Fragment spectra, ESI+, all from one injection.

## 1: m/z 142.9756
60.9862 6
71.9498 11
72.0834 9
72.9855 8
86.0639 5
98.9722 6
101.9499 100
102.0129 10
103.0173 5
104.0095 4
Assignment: Likely inorganic or metal-containing ion. (p = 0.80). Retention time: 3.3 min.

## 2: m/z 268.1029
57.0686 2
64.0151 11
65.0210 1
116.0544 1
136.0333 1
136.0609 7
137.0452 9 C5H5N4O+ (loss of C5H9NO3)
227.9534 18
228.9466 1
228.9786 1
238.9677 1
251.8888 1
262.8927 2
268.1026 100 precursor
Assignment: Tentative composition C10H14N5O4+. This scan alone may not settle the call. (p = 0.64). Retention time: 3.5 min.

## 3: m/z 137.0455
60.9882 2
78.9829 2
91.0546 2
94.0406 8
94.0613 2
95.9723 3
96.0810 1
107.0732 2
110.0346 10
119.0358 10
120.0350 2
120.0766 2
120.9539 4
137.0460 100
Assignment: Likely formula C5H4N4O ([M+H]+, ion C5H5N4O+). Retention time: 3.3 min.

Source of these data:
Study organism: Homo sapiens
Instrument: 6545 Q-TOF LC/MS
Project: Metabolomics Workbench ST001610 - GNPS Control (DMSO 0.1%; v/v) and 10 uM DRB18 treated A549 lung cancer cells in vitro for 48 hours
